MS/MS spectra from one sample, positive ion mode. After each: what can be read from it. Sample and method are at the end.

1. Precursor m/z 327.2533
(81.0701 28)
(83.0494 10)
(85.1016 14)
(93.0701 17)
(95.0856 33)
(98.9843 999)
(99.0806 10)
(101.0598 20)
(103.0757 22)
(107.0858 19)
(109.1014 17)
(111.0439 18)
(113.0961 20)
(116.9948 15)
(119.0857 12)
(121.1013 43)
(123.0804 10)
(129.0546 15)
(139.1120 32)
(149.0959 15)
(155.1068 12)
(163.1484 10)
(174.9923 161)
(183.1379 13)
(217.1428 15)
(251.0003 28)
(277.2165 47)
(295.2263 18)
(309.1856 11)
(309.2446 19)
C19H35O4+; most likely C19H34O4 as [M+H]+. No structure assigned. Much of the strong signal is not assigned to this ion. Eluted at 580 s.

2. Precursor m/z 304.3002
(91.0543 401) (C7H7+)
(212.2373 255) (C14H30N+ (C7H8 lost))
(304.3000 999) (precursor)
Benzododecinium, CCCCCCCCCCCC[N+](C)(C)Cc1ccccc1 or a close isomer (C21H38N, [M]+). Class: Benzene and substituted derivatives. Eluted at 589 s.
Structure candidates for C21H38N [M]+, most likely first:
  0.97 Benzododecinium, CCCCCCCCCCCC[N+](C)(C)Cc1ccccc1
  0.03 none of these

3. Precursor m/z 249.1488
(81.0700 150) (C6H9+)
(85.0650 198) (C5H9O+)
(93.0701 111) (C7H9+)
(95.0857 228) (C7H11+)
(105.0697 151) (C8H9+)
(107.0857 204) (C8H11+)
(109.0651 103) (C7H9O+)
(109.1013 139) (C8H13+)
(111.0443 253) (C6H7O2+)
(119.0857 396) (C9H11+)
(121.1012 252) (C9H13+)
(122.0728 114) (C8H10O+•)
(123.0805 112) (C8H11O+)
(129.0546 150) (C6H9O3+)
(133.1013 308) (C10H13+)
(135.0807 136) (C9H11O+)
(145.1015 135) (C11H13+)
(147.1173 222) (C11H15+)
(157.1016 140) (C12H13+ (C3H8O3 lost))
(161.1328 135) (C12H17+ (C3H4O3 lost))
(171.1171 177) (C13H15+ (C2H6O3 lost))
(173.1326 384) (C13H17+ (C2H4O3 lost))
(175.1119 192) (C12H15O+ (C3H6O2 lost))
(175.1483 122) (C13H19+ (C2H2O3 lost))
(179.0704 257) (C10H11O3+ (C5H10 lost))
(187.1483 121) (C14H19+ (CH2O3 lost))
(189.1277 223) (C13H17O+ (C2H4O2 lost))
(189.1637 462)
(191.1432 244) (C13H19O+ (C2H2O2 lost))
(203.1797 146)
(213.1633 139)
(217.1240 154)
(217.1591 115)
(231.1382 855) (C15H19O2+ (H2O lost))
(231.1740 454)
(249.1494 999) (precursor)
C15H21O3+; most likely C15H20O3 as [M+H]+. No structure assigned. Eluted at 591 s.

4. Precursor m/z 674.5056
(81.0702 12)
(87.0440 16)
(89.0598 22)
(97.0649 24)
(99.0805 55) (C6H11O+)
(101.0961 44) (C6H13O+)
(115.0755 165) (C6H11O2+)
(117.0911 999) (C6H13O2+)
(133.0855 15)
(135.1015 13)
(157.1225 21)
(159.1388 17)
(173.1176 12)
(175.1330 460) (C9H19O3+)
(233.1748 144) (C12H25O4+)
(233.1960 12)
(251.1855 13)
(291.2171 39)
(349.2608 16)
(447.3519 14)
(674.5011 10) (precursor)
[M+NH4]+ of C33H68O12, probably PPG (11), CC(O)COC(C)COC(C)COC(C)COC(C)COC(C)COC(C)COC(C)COC(C)COC(C)COC(C)CO. Class: Organooxygen compounds. Eluted at 577 s.
Structure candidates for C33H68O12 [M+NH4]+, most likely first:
  0.71 PPG (11), CC(O)COC(C)COC(C)COC(C)COC(C)COC(C)COC(C)COC(C)COC(C)COC(C)COC(C)CO
  0.29 none of these

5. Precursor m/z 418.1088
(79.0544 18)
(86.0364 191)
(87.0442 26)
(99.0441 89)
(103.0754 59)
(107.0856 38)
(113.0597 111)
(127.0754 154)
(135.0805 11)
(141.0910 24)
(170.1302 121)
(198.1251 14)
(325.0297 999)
Fragments with one fitting formula: 127.0754 C7H11O2+, 113.0597 C6H9O2+, 103.0754 C5H11O2+, 99.0441 C5H7O2+. Ranked ion formulas (unconfirmed): C11H26NNaO12P+ (100% of fragment height); C22H21NNaO4S+ (100% of fragment height). Eluted at 583 s.

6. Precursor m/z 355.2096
(81.0701 45) (C6H9+)
(83.0858 54) (C6H11+)
(85.0648 29) (C5H9O+)
(93.0699 51) (C7H9+)
(95.0494 31) (C6H7O+)
(95.0856 74) (C7H11+)
(107.0855 69) (C8H11+)
(109.0648 48) (C7H9O+)
(109.1012 46) (C8H13+)
(111.0804 40) (C7H11O+)
(112.9999 89)
(117.0547 64) (C5H9O3+)
(119.0860 28) (C9H11+)
(121.1011 37) (C9H13+)
(123.1171 29) (C9H15+)
(131.1066 147) (C7H15O2+)
(135.1165 32) (C10H15+)
(139.1123 31) (C9H15O+)
(145.1016 42) (C11H13+)
(147.1171 36) (C11H15+)
(149.1323 32) (C11H17+)
(151.1119 42) (C10H15O+)
(153.0908 28) (C9H13O2+)
(155.1072 28) (C9H15O2+)
(159.1168 39) (C12H15+)
(177.0914 30) (C11H13O2+)
(211.2055 45) (C14H27O+)
(213.0908 145)
(213.1419 87)
(228.1149 201)
(243.1001 50)
(320.1943 33)
(320.2305 53)
(323.1824 121) (C16H28NaO5+ (CH4O lost))
(337.1779 38)
(355.2078 999) (precursor)
C17H32NaO6+; most likely C17H32O6 as [M+Na]+. No structure assigned. This ion alone may not settle the call. Eluted at 573 s.

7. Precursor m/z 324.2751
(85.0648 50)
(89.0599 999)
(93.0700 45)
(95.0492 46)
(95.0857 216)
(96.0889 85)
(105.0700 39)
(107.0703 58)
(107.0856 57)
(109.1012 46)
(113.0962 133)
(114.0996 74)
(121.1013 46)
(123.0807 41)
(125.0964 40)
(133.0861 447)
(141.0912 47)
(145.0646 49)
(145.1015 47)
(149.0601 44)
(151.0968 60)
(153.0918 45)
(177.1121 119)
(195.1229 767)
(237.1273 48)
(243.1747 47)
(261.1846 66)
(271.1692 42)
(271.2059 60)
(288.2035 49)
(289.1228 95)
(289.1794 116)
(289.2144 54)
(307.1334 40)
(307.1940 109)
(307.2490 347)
Precursor loses NH3 to 307.2490. Fragments with one fitting formula: 151.0968 C6H15O4+, 113.0962 C7H13O+, 107.0856 C8H11+, 107.0703 C4H11O3+, 95.0857 C7H11+, 89.0599 C4H9O2+, 85.0648 C5H9O+. Often a marker: 89.0599 (polyethylene glycol unit); isomers are possible. Eluted at 579 s.

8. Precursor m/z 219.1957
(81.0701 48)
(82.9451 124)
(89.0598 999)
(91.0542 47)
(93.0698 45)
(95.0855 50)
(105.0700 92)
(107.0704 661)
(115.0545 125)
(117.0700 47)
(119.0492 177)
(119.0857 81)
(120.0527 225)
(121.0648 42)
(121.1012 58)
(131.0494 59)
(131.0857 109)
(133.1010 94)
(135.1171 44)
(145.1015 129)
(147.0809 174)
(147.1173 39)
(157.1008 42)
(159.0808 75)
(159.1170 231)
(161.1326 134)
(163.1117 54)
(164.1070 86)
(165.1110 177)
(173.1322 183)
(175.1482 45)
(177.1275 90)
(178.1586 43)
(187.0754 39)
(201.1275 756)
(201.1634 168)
C12H27O3+; most likely C12H26O3 as [M+H]+. No structure assigned. Eluted at 574 s.

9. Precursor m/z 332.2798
(81.0701 98) (C6H9+)
(86.0603 39)
(88.0759 222)
(93.0700 100) (C7H9+)
(95.0492 89) (C6H7O+)
(95.0856 226) (C7H11+)
(97.0649 55) (C6H9O+)
(97.1011 42) (C7H13+)
(107.0856 188) (C8H11+)
(109.1013 137) (C8H13+)
(111.0807 39)
(118.0864 103)
(119.0856 41) (C9H11+)
(121.1013 156) (C9H13+)
(122.0813 206)
(123.1168 39)
(125.0963 88) (C8H13O+)
(135.1169 436) (C10H15+)
(143.1068 223) (C8H15O2+)
(149.1326 104) (C11H17+)
(151.0756 52) (C9H11O2+)
(153.1275 115) (C10H17O+)
(159.1168 43) (C12H15+)
(161.1331 45) (C12H17+)
(171.1020 37)
(183.1379 49)
(185.1326 69)
(191.1796 138)
(203.1433 96)
(239.1205 56)
(239.1644 638)
(243.1738 35)
(261.1853 51)
(284.2951 999)
(314.3076 90)
(315.1984 85)
Ion formula probably C18H38NO4+. Eluted at 587 s.

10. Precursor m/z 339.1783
(81.0701 150) (C6H9+)
(85.0650 46) (C5H9O+)
(91.0542 96) (C7H7+)
(93.0699 86) (C7H9+)
(95.0491 56) (C6H7O+)
(95.0858 96) (C7H11+)
(99.0806 66) (C6H11O+)
(107.0857 69) (C8H11+)
(109.0649 62) (C7H9O+)
(109.1013 48) (C8H13+)
(112.0761 45)
(113.0962 47) (C7H13O+)
(119.0857 239) (C9H11+)
(121.0653 98) (C8H9O+)
(121.1014 50) (C9H13+)
(123.0808 42) (C8H11O+)
(127.0756 220) (C7H11O2+)
(128.0785 140)
(129.0702 41) (C10H9+)
(131.0857 66) (C10H11+)
(133.1014 118) (C10H13+)
(135.1170 42) (C10H15+)
(137.0961 54) (C9H13O+)
(143.0858 156) (C11H11+)
(144.0936 52) (C11H12+•)
(161.0961 261) (C11H13O+)
(162.1042 131) (C11H14O+•)
(179.1070 82) (C11H15O2+)
(199.1337 66) (C11H19O3+)
(200.1367 151)
(213.1489 42) (C12H21O3+)
(214.1518 135)
(225.1486 82) (C13H21O3+)
(226.1520 260)
(248.9771 40)
(339.1794 999) (precursor)
Ion formula probably C16H28NaO6+. This ion alone may not settle the call. Eluted at 572 s.

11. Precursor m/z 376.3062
(79.0546 27)
(81.0701 42) (C6H9+)
(83.0492 15)
(83.0857 151) (C6H11+)
(85.0649 18)
(89.0598 310)
(91.0542 29)
(93.0700 130) (C7H9+)
(95.0492 14)
(95.0856 361) (C7H11+)
(97.0648 91) (C6H9O+)
(97.1014 25)
(99.0441 43) (C5H7O2+)
(105.0697 27)
(107.0856 262) (C8H11+)
(109.0649 17)
(109.1013 241) (C8H13+)
(111.0805 34)
(119.0856 47) (C9H11+)
(121.1012 221) (C9H13+)
(123.1167 34)
(125.0961 48) (C8H13O+)
(131.0705 65) (C6H11O3+)
(133.0860 169)
(135.1169 999) (C10H15+)
(137.0959 22)
(139.0752 24)
(139.1119 16)
(149.1327 113) (C11H17+)
(151.0966 570) (C6H15O4+)
(151.1483 24)
(153.1275 179) (C10H17O+)
(167.0702 14)
(167.1431 14)
(191.1795 271) (C14H23+)
(209.1903 69)
C20H42NO5+; most likely C20H38O5 as [M+NH4]+. No structure assigned. Eluted at 588 s.

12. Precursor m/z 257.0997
(81.0709 21)
(85.0657 13)
(93.0705 10)
(95.0864 21)
(105.0342 11)
(109.1012 22)
(119.0861 11)
(123.0809 11)
(135.1176 13)
(143.0864 13)
(145.1017 13)
(147.1170 11)
(155.0863 13)
(157.1020 14)
(159.0817 12)
(161.1330 12)
(169.1016 37)
(171.1179 11)
(173.0966 18)
(183.1169 33)
(187.1123 15)
(197.0970 12)
(197.1326 83) (C15H17+ (COS lost))
(199.1121 42) (C14H15O+ (C2H2S lost))
(201.0909 10)
(201.1276 11)
(211.0578 88) (C14H11S+ (C2H6O lost))
(211.1482 49)
(215.1432 56)
(221.1322 14)
(225.0733 105) (C15H13S+ (CH4O lost))
(229.0689 13)
(229.1596 20)
(239.1435 109)
(240.0969 999) (C16H16S+•)
(257.0995 845) (precursor)
C16H17OS+; most likely C16H16OS as [M+H]+. No structure assigned. Eluted at 589 s.
Structure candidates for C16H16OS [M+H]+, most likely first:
  0.04 3-ethyl-8-methyl-6H-benzo[c]thiochromene 5-oxide, CCc1ccc2c(c1)S(=O)Cc1cc(C)ccc1-2
  0.03 2,9,9-trimethylthioxanthene 10-oxide, Cc1ccc2c(c1)C(C)(C)c1ccccc1S2=O
  0.03 CCc1ccc2c(c1)S(=O)c1cc(CC)ccc1-2 (in silico)
  0.90 none of these

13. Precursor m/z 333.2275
(81.0700 102) (C6H9+)
(85.0649 66) (C5H9O+)
(93.0700 107) (C7H9+)
(95.0488 78) (C6H7O+)
(95.0856 124) (C7H11+)
(97.1011 88) (C7H13+)
(98.9843 999)
(99.0440 67) (C5H7O2+)
(100.9884 80)
(105.0700 58) (C8H9+)
(107.0856 96) (C8H11+)
(109.0650 66) (C7H9O+)
(109.1013 117) (C8H13+)
(111.0805 71) (C7H11O+)
(119.0855 90) (C9H11+)
(121.1012 91) (C9H13+)
(123.0805 63) (C8H11O+)
(123.1170 65) (C9H15+)
(125.0964 137) (C8H13O+)
(131.0855 76) (C10H11+)
(133.1014 100) (C10H13+)
(137.0959 59) (C9H13O+)
(145.1014 143) (C11H13+)
(149.0964 85) (C10H13O+)
(151.0758 66) (C9H11O2+)
(157.1014 59) (C12H13+)
(163.1116 76) (C11H15O+)
(173.1324 93) (C13H17+)
(176.9892 192)
(197.1325 66)
(199.1326 82) (C11H19O3+)
(215.1278 673) (C11H19O4+)
(259.1538 105) (C13H23O5+ (C4H10O lost))
(269.1910 79)
(297.1846 85)
(315.1953 202)
C17H33O6+; most likely C17H32O6 as [M+H]+. No structure assigned. Eluted at 573 s.

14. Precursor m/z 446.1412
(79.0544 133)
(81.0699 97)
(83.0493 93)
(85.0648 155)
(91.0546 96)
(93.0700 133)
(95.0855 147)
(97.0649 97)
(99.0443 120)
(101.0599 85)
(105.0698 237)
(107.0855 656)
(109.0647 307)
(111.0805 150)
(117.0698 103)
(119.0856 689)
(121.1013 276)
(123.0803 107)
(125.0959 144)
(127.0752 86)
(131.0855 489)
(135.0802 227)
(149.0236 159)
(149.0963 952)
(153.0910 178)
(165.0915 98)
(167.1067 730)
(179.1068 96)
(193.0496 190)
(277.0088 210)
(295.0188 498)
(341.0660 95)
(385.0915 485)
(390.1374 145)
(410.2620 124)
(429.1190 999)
Fragments with one fitting formula: 165.0915 C10H13O2+, 149.0963 C10H13O+, 135.0802 C9H11O+, 131.0855 C10H11+, 127.0752 C7H11O2+, 125.0959 C8H13O+, 123.0803 C8H11O+, 121.1013 C9H13+, 119.0856 C9H11+, 117.0698 C9H9+, 111.0805 C7H11O+, 109.0647 C7H9O+, 107.0855 C8H11+, 105.0698 C8H9+, 101.0599 C5H9O2+, 99.0443 C5H7O2+, 97.0649 C6H9O+, 95.0855 C7H11+, 93.0700 C7H9+, 91.0546 C7H7+, 85.0648 C5H9O+, 83.0493 C5H7O+, 81.0699 C6H9+, 79.0544 C6H7+. Eluted at 584 s.

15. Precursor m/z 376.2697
(81.0701 44) (C6H9+)
(83.0492 21)
(83.0858 176) (C6H11+)
(85.0652 25)
(87.0441 27)
(89.0598 107) (C4H9O2+)
(91.0542 39)
(93.0700 109) (C7H9+)
(95.0857 167) (C7H11+)
(97.0649 52) (C6H9O+)
(97.1013 60) (C7H13+)
(105.0702 29)
(107.0707 34)
(107.0857 240) (C8H11+)
(109.1013 136) (C8H13+)
(111.0805 25)
(119.0858 60) (C9H11+)
(121.1013 257) (C9H13+)
(123.1171 46) (C9H15+)
(125.0963 90) (C8H13O+)
(127.0753 20)
(133.0866 36)
(133.1014 31)
(135.0804 25)
(135.1169 999) (C10H15+)
(137.0963 26)
(141.0911 33)
(149.1326 102) (C11H17+)
(151.0968 144) (C6H15O4+)
(153.1276 88) (C10H17O+)
(169.1219 35)
(171.1019 40) (C9H15O3+)
(189.1126 57) (C9H17O4+)
(191.1796 304) (C14H23+)
(209.1902 63) (C14H25O+)
(253.2168 42) (C16H29O2+)
C19H38NO6+; most likely C19H34O6 as [M+NH4]+. No structure assigned. Eluted at 587 s.

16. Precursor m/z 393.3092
(79.0543 45) (C6H7+)
(81.0702 72) (C6H9+)
(83.0493 36) (C5H7O+)
(93.0698 73) (C7H9+)
(95.0857 72) (C7H11+)
(99.0440 60) (C5H7O2+)
(105.0694 58) (C8H9+)
(107.0852 72) (C8H11+)
(109.0647 35) (C7H9O+)
(111.0439 45) (C6H7O2+)
(119.0855 46) (C9H11+)
(121.1010 73) (C9H13+)
(123.0805 44) (C8H11O+)
(125.0600 51) (C7H9O2+)
(126.0527 369) (C4H9NNaO2+)
(133.1010 37) (C10H13+)
(135.0806 60) (C9H11O+)
(135.1169 40) (C10H15+)
(137.0961 37) (C9H13O+)
(145.1013 40) (C11H13+)
(149.0236 38)
(149.0959 44) (C10H13O+)
(153.0909 68) (C9H13O2+)
(163.0758 52) (C10H11O2+)
(165.0902 36)
(171.1168 36) (C13H15+)
(173.1322 45) (C13H17+)
(175.1118 41) (C12H15O+)
(181.0854 52) (C10H13O3+)
(250.1799 150)
(268.2631 245) (C17H34NO+)
(290.2457 336) (C17H33NNaO+)
(335.3035 507) (C19H40N2NaO+ (C2H2O2 lost))
(357.2030 65)
(376.2601 155)
(393.3076 999) (precursor)
Tentatively Myristamidopropyl betaine, CCCCCCCCCCCCCC(=O)NCCC[N+](C)(C)CC(=O)[O-] or a related isomer (C21H42N2O3, [M+Na]+). Class: Carboxylic acids and derivatives. Eluted at 580 s.
Structure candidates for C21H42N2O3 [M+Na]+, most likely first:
  0.63 Myristamidopropyl betaine, CCCCCCCCCCCCCC(=O)NCCC[N+](C)(C)CC(=O)[O-]
  0.37 none of these

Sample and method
Source given for the study: environmental samples
Acquired on: Q Exactive
Setting: coral reef
Material: reef water dissolved organic matter
Title: Moorea2021 Diel PearlJam Recharge
